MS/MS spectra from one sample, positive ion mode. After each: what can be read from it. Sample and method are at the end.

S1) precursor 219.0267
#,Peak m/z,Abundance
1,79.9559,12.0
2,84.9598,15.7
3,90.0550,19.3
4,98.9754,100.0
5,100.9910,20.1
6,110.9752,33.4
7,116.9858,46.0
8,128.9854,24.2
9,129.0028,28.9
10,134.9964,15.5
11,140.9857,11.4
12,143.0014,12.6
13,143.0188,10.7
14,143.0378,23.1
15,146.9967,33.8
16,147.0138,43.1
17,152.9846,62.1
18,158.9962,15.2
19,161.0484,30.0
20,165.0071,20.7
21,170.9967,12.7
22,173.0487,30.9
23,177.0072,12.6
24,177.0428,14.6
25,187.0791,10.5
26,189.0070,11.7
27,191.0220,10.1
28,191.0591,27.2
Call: Small ions: 90.0550 C3H8NO2+. RT = 0.3 min

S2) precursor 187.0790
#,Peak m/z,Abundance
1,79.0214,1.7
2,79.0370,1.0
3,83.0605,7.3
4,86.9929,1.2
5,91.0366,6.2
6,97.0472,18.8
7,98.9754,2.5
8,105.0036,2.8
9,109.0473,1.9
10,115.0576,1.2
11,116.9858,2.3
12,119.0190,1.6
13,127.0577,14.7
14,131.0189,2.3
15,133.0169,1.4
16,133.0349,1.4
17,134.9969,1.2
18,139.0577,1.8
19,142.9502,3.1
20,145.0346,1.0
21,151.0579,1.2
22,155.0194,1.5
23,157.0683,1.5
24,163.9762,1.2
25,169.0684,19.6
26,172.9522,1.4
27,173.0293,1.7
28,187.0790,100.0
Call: Neutral losses: H2O to 169.0684, C2H4O2 to 127.0577. RT = 0.3 min

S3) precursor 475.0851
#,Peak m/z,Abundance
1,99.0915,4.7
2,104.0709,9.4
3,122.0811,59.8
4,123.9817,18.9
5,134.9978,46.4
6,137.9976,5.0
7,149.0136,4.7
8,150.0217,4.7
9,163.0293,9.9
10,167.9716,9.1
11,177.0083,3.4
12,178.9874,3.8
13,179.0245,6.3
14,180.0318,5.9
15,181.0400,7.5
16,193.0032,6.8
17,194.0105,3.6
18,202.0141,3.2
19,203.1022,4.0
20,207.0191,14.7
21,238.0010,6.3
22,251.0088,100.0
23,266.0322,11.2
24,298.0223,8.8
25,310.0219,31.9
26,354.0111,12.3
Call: Small ions: 122.0811 C4H12NO3+, 104.0709 C4H10NO2+. RT = 0.4 min

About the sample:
Organism listed for the study: Homo sapiens
Mass spectrometer: Q Exactive
Preparation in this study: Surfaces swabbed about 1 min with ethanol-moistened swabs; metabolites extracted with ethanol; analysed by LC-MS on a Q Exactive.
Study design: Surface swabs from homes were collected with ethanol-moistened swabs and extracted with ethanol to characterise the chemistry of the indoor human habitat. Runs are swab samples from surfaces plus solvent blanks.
Extract: ethanol
Setting: house
Material: surface swab
Study: Homechem LCMS data
MassIVE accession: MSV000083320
